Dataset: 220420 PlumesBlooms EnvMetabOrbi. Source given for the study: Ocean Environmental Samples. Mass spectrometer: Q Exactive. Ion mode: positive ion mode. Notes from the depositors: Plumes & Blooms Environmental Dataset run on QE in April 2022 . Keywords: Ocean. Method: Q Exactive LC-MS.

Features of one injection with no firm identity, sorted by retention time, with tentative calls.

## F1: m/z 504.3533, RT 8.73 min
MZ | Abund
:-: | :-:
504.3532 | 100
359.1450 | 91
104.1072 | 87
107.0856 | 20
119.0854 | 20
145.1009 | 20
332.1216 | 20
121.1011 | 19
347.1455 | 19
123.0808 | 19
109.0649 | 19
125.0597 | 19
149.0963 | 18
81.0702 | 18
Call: By mass alone: 149.0963 C10H13O+, 145.1009 C11H13+, 125.0597 C7H9O2+, 123.0808 C8H11O+, 121.1011 C9H13+, 119.0854 C9H11+, 109.0649 C7H9O+, 107.0856 C8H11+, 104.1072 C5H14NO+, 81.0702 C6H9+. Commonly read as 104.1072 (choline), though other structures fit.

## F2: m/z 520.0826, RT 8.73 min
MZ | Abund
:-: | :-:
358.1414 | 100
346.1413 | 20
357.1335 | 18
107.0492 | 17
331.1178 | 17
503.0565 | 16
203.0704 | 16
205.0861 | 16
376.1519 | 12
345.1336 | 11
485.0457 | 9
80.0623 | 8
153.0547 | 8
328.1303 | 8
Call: Neutral losses: NH3 to 503.0565. By mass alone: 153.0547 C8H9O3+, 107.0492 C7H7O+. Tentative formulas, best first: C25H23KNO7S+, score 0.12.

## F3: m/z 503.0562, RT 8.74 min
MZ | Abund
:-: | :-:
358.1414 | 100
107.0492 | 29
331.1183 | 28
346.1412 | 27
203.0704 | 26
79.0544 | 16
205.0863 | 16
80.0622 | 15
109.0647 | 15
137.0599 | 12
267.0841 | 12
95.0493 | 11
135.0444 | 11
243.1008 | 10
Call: By mass alone: 137.0599 C8H9O2+, 109.0647 C7H9O+, 107.0492 C7H7O+, 95.0493 C6H7O+, 79.0544 C6H7+.

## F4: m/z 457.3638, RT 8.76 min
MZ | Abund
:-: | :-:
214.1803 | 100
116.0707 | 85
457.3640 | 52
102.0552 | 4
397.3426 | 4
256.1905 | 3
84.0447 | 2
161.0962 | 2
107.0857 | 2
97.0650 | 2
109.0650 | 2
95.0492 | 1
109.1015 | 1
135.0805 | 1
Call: C25H49N2O5+; most likely C25H48N2O5 as [M+H]+. No structure assigned. (p = 0.73).
Annotated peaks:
- m/z 102.0552 C4H8NO2+
- m/z 116.0707 C5H10NO2+
- m/z 214.1803 C12H24NO2+
- m/z 457.3640 C25H49N2O5+ precursor

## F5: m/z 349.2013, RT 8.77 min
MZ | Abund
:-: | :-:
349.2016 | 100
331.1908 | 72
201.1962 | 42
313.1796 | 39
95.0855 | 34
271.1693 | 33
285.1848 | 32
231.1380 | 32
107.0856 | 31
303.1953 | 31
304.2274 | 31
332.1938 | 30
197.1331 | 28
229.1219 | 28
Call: C20H29O5+; most likely C20H28O5 as [M+H]+. No structure assigned. (p = 0.83).
Annotated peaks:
- m/z 95.0855 C7H11+
- m/z 107.0856 C8H11+
- m/z 197.1331 C15H17+ (C5H12O5 lost)
- m/z 229.1219 C15H17O2+ (C5H12O3 lost)
- m/z 231.1380 C15H19O2+ (C5H10O3 lost)
- m/z 271.1693 C18H23O2+ (C2H6O3 lost)
- m/z 285.1848 C19H25O2+ (CH2O2 + H2O lost)
- m/z 303.1953 C19H27O3+ (CH2O2 lost)
- m/z 313.1796 C20H25O3+ (2 H2O lost)
- m/z 331.1908 C20H27O4+ (H2O lost)
- m/z 349.2016 C20H29O5+ precursor

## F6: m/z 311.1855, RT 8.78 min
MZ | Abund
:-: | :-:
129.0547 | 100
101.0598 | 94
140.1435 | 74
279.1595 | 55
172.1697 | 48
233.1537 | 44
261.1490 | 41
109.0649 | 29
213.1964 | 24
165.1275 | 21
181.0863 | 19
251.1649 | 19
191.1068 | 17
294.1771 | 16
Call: C17H27O5+; most likely C17H26O5 as [M+H]+. No structure assigned. This scan alone may not settle the call. (p = 0.84).
Annotated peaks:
- m/z 101.0598 C5H9O2+
- m/z 109.0649 C7H9O+
- m/z 129.0547 C6H9O3+ (C11H18O2 lost)
- m/z 165.1275 C11H17O+ (C6H10O4 lost)
- m/z 181.0863 C10H13O3+ (C7H14O2 lost)
- m/z 191.1068 C12H15O2+ (C5H12O3 lost)
- m/z 233.1537 C15H21O2+ (C2H6O3 lost)
- m/z 251.1649 C15H23O3+ (C2H4O2 lost)
- m/z 261.1490 C16H21O3+ (CH6O2 lost)
- m/z 279.1595 C16H23O4+ (CH4O lost)

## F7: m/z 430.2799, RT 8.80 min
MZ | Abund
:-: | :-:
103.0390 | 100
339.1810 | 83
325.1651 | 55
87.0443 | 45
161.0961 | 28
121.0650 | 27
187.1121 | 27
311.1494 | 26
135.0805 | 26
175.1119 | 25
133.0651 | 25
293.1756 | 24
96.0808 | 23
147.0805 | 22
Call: Tentative composition C22H40NO7+. (p = 0.75).
Annotated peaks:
- m/z 87.0443 C4H7O2+
- m/z 103.0390 C4H7O3+
- m/z 121.0650 C8H9O+
- m/z 133.0651 C9H9O+
- m/z 135.0805 C9H11O+
- m/z 147.0805 C10H11O+
- m/z 161.0961 C11H13O+
- m/z 175.1119 C12H15O+
- m/z 187.1121 C13H15O+

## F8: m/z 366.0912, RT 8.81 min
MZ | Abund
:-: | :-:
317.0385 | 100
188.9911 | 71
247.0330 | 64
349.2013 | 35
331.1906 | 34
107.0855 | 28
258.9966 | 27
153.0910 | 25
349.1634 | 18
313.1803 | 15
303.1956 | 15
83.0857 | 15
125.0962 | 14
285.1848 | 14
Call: Tentative composition C14H25BrNO5+. (p = 0.56).
Annotated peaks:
- m/z 83.0857 C6H11+
- m/z 107.0855 C8H11+
- m/z 125.0962 C8H13O+
- m/z 153.0910 C9H13O2+
- m/z 188.9911 C7H10BrO+ (C7H15NO4 lost)
- m/z 247.0330 C10H16BrO2+ (C4H9NO3 lost)
- m/z 317.0385 C13H18BrO4+ (CH7NO lost)

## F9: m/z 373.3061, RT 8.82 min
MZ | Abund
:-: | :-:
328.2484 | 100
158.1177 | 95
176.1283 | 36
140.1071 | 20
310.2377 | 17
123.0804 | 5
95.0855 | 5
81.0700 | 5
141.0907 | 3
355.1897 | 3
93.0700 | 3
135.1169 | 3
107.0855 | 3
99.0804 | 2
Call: Tentative composition C20H41N2O4+. (p = 0.71).
Annotated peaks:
- m/z 81.0700 C6H9+
- m/z 95.0855 C7H11+
- m/z 123.0804 C8H11O+
- m/z 140.1071 C8H14NO+
- m/z 158.1177 C8H16NO2+
- m/z 176.1283 C8H18NO3+ (C12H23NO lost)
- m/z 310.2377 C18H32NO3+ (C2H9NO lost)
- m/z 328.2484 C18H34NO4+ (C2H7N lost)

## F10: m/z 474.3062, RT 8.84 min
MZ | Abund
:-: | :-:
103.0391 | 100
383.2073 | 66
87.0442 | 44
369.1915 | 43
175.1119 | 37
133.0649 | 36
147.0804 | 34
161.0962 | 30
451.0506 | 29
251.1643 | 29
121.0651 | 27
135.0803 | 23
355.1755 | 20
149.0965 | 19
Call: C24H44NO8+; most likely C24H40O8 as [M+NH4]+. No structure assigned. (p = 0.88).
Annotated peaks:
- m/z 87.0442 C4H7O2+
- m/z 103.0391 C4H7O3+
- m/z 121.0651 C8H9O+
- m/z 133.0649 C9H9O+
- m/z 135.0803 C9H11O+
- m/z 147.0804 C10H11O+
- m/z 149.0965 C10H13O+
- m/z 161.0962 C11H13O+
- m/z 175.1119 C12H15O+
- m/z 251.1643 C15H23O3+

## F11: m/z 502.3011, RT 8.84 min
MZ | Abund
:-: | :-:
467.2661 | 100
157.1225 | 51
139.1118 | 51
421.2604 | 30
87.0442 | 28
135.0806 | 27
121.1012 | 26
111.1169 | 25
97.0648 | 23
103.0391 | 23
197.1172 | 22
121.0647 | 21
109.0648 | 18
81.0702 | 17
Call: C25H44NO9+; most likely C25H40O9 as [M+NH4]+. No structure assigned. (p = 0.91).
Annotated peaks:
- m/z 81.0702 C6H9+
- m/z 87.0442 C4H7O2+
- m/z 97.0648 C6H9O+
- m/z 103.0391 C4H7O3+
- m/z 109.0648 C7H9O+
- m/z 111.1169 C8H15+
- m/z 121.0647 C8H9O+
- m/z 121.1012 C9H13+
- m/z 135.0806 C9H11O+
- m/z 139.1118 C9H15O+
- m/z 157.1225 C9H17O2+
- m/z 197.1172 C11H17O3+

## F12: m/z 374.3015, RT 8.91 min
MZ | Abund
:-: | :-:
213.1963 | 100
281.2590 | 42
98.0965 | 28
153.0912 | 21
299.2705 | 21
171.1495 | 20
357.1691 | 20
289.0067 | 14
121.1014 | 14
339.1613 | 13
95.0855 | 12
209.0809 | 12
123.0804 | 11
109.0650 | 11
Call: Tentative composition C19H40N3O4+. (p = 0.82).
Annotated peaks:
- m/z 95.0855 C7H11+
- m/z 98.0965 C6H12N+
- m/z 109.0650 C7H9O+
- m/z 121.1014 C9H13+
- m/z 123.0804 C8H11O+
- m/z 153.0912 C9H13O2+
- m/z 171.1495 C9H19N2O+
- m/z 213.1963 C12H25N2O+ (C7H15NO3 lost)
- m/z 281.2590 C17H33N2O+ (C2H7NO3 lost)
- m/z 299.2705 C17H35N2O2+ (C2H5NO2 lost)

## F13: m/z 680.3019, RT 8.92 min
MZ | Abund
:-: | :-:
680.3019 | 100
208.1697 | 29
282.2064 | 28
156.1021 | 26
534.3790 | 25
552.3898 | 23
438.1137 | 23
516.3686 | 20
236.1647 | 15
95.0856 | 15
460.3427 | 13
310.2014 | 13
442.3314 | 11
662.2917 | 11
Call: Neutral losses: H2O to 662.2917. By mass alone: 156.1021 C8H14NO2+, 95.0856 C7H11+.

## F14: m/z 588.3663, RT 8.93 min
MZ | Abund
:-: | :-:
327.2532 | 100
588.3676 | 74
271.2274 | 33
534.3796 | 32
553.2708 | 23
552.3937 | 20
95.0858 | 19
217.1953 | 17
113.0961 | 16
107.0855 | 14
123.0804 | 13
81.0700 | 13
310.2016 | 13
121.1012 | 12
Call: By mass alone: 123.0804 C8H11O+, 121.1012 C9H13+, 113.0961 C7H13O+, 107.0855 C8H11+, 95.0858 C7H11+, 81.0700 C6H9+.

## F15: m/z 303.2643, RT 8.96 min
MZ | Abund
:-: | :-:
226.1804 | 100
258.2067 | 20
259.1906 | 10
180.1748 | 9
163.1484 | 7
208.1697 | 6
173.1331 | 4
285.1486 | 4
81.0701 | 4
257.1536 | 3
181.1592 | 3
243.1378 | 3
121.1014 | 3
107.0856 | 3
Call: Tentative composition C16H35N2O3+. (p = 0.60).
Annotated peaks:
- m/z 163.1484 C12H19+ (C4H16N2O3 lost)
- m/z 208.1697 C13H22NO+ (C3H13NO2 lost)
- m/z 226.1804 C13H24NO2+ (C3H11NO lost)
- m/z 258.2067 C14H28NO3+ (C2H7N lost)

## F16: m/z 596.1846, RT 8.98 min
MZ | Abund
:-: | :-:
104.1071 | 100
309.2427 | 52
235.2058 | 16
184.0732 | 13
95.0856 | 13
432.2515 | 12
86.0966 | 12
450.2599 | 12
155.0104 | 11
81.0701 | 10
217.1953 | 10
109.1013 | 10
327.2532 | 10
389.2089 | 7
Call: By mass alone: 109.1013 C8H13+, 104.1071 C5H14NO+, 95.0856 C7H11+, 86.0966 C5H12N+, 81.0701 C6H9+. Commonly read as 104.1071 (choline), though other structures fit.

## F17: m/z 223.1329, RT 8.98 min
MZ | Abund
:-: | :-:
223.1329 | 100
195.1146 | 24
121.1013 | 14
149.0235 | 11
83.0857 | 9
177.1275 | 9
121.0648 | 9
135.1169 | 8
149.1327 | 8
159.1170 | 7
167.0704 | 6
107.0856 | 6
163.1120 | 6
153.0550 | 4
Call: C13H19O3+; most likely C13H18O3 as [M+H]+. No structure assigned. (p = 0.85).
Annotated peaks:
- m/z 83.0857 C6H11+ (C7H8O3 lost)
- m/z 107.0856 C8H11+ (C5H8O3 lost)
- m/z 121.0648 C8H9O+ (C5H10O2 lost)
- m/z 121.1013 C9H13+ (C4H6O3 lost)
- m/z 135.1169 C10H15+ (C3H4O3 lost)
- m/z 149.1327 C11H17+ (C2H2O3 lost)
- m/z 153.0550 C8H9O3+ (C5H10 lost)
- m/z 159.1170 C12H15+ (CH2O2 + H2O lost)
- m/z 163.1120 C11H15O+ (C2H4O2 lost)
- m/z 167.0704 C9H11O3+ (C4H8 lost)
- m/z 177.1275 C12H17O+ (CH2O2 lost)
- m/z 223.1329 C13H19O3+ precursor

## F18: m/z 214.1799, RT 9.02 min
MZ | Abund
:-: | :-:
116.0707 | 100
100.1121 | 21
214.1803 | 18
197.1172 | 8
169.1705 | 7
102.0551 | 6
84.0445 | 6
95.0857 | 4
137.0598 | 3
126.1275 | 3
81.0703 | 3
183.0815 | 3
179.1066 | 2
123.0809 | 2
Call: [M+H]+ of C12H23NO2; best candidate, uncertain: 1-heptan-2-ylpyrrolidine-2-carboxylic acid, CCCCCC(C)N1CCCC1C(=O)O. (p = 0.56).
Annotated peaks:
- m/z 84.0445 C4H6NO+ (C8H18O lost)
- m/z 100.1121 C6H14N+ (C6H10O2 lost)
- m/z 102.0551 C4H8NO2+ (C8H16 lost)
- m/z 116.0707 C5H10NO2+ (C7H14 lost)
- m/z 214.1803 C12H24NO2+ precursor
Structure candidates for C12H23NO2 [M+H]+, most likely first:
- 1-heptan-2-ylpyrrolidine-2-carboxylic acid, CCCCCC(C)N1CCCC1C(=O)O, p=0.56
- something else, p=0.44

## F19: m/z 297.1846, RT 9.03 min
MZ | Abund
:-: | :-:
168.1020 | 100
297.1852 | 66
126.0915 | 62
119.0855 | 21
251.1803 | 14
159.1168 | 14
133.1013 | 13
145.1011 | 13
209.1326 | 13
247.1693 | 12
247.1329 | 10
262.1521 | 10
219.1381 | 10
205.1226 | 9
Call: The ion is C20H25O2+.

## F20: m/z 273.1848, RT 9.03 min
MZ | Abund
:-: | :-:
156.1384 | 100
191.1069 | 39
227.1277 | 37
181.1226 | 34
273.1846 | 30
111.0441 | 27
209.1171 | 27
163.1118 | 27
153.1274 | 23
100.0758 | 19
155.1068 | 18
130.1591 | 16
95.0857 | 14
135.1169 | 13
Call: Tentative composition C18H25O2+. (p = 0.84).
Annotated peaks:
- m/z 95.0857 C7H11+ (C11H14O2 lost)
- m/z 111.0441 C6H7O2+ (C12H18 lost)
- m/z 135.1169 C10H15+ (C8H10O2 lost)
- m/z 153.1274 C10H17O+ (C8H8O lost)
- m/z 155.1068 C9H15O2+ (C9H10 lost)
- m/z 163.1118 C11H15O+ (C7H10O lost)
- m/z 181.1226 C11H17O2+ (C7H8 lost)
- m/z 191.1069 C12H15O2+ (C6H10 lost)
- m/z 273.1846 C18H25O2+ precursor

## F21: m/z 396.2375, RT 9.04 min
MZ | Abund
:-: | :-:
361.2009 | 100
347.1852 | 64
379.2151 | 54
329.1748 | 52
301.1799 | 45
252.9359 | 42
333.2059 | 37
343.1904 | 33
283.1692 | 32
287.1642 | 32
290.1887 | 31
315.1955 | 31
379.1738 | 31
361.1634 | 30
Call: Tentative composition C21H34NO6+. (p = 0.59).
Annotated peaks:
- m/z 283.1692 C19H23O2+ (C2H11NO4 lost)
- m/z 287.1642 C18H23O3+ (C3H11NO3 lost)
- m/z 290.1887 C18H26O3+•
- m/z 301.1799 C19H25O3+ (C2H9NO3 lost)
- m/z 315.1955 C20H27O3+ (CH7NO3 lost)
- m/z 329.1748 C20H25O4+ (CH9NO2 lost)
- m/z 333.2059 C20H29O4+ (CH5NO2 lost)
- m/z 343.1904 C21H27O4+ (2 H2O + NH3 lost)
- m/z 347.1852 C20H27O5+ (CH7NO lost)
- m/z 361.2009 C21H29O5+ (H2O + NH3 lost)

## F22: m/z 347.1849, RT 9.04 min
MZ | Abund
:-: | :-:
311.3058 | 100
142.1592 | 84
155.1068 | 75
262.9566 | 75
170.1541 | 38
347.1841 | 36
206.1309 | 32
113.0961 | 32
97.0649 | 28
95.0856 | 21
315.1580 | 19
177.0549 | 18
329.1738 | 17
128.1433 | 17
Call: C20H27O5+; most likely C20H26O5 as [M+H]+. No structure assigned.

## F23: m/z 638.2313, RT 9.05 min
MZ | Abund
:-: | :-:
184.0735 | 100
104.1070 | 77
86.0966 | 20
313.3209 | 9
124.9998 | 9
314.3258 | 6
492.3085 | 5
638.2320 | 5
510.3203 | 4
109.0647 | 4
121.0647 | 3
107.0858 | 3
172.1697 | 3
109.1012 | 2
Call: By mass alone: 104.1070 C5H14NO+, 86.0966 C5H12N+. Commonly read as 104.1070 (choline), though other structures fit.

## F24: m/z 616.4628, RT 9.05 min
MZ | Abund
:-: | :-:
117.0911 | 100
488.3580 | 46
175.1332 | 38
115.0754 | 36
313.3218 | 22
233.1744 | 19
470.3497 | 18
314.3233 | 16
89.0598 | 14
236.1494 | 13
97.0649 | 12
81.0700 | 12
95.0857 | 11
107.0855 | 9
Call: Likely PPG (10), CC(O)COC(C)COC(C)COC(C)COC(C)COC(C)COC(C)COC(C)COC(C)COC(C)CO or a close isomer (C30H62O11, [M+NH4]+). Likely class: Organooxygen compounds. (p = 0.82).
Annotated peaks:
- m/z 81.0700 C6H9+
- m/z 89.0598 C4H9O2+
- m/z 95.0857 C7H11+
- m/z 97.0649 C6H9O+
- m/z 107.0855 C8H11+
- m/z 115.0754 C6H11O2+
- m/z 117.0911 C6H13O2+
- m/z 175.1332 C9H19O3+
- m/z 233.1744 C12H25O4+
- m/z 236.1494 C10H22NO5+
Structure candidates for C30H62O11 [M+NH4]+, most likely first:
- PPG (10), CC(O)COC(C)COC(C)COC(C)COC(C)COC(C)COC(C)COC(C)COC(C)COC(C)CO, p=0.20
- something else, p=0.80

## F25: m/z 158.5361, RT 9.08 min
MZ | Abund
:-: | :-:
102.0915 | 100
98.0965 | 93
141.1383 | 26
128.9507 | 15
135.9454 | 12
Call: No confident match or formula.

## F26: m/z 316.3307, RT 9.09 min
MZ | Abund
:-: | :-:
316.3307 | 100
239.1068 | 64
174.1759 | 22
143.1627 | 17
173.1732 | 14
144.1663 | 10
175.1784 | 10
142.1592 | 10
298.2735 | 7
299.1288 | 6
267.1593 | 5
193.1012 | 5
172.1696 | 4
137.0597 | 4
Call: By mass alone: 172.1696 C10H22NO+, 142.1592 C9H20N+.

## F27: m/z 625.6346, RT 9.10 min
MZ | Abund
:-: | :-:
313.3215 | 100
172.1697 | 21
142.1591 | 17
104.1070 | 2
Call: Tentative composition C38H81N4O2+. (p = 0.69).
Annotated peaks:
- m/z 142.1591 C9H20N+
- m/z 172.1697 C10H22NO+
- m/z 313.3215 C19H41N2O+

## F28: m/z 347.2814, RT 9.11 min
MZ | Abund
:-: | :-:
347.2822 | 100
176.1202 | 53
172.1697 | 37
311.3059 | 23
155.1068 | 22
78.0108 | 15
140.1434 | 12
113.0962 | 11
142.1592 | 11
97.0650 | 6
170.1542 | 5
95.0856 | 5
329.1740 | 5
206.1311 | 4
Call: Neutral losses: HCl to 311.3059. By mass alone: 172.1697 C10H22NO+, 170.1542 C10H20NO+, 142.1592 C9H20N+, 140.1434 C9H18N+, 113.0962 C7H13O+, 97.0650 C6H9O+, 95.0856 C7H11+.

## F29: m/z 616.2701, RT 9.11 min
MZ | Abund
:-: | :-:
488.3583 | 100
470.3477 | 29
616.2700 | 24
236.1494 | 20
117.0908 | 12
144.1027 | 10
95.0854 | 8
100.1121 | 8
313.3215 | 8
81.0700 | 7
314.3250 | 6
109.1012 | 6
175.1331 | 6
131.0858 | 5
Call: By mass alone: 131.0858 C10H11+, 117.0908 C6H13O2+, 109.1012 C8H13+, 100.1121 C6H14N+, 95.0854 C7H11+, 81.0700 C6H9+.
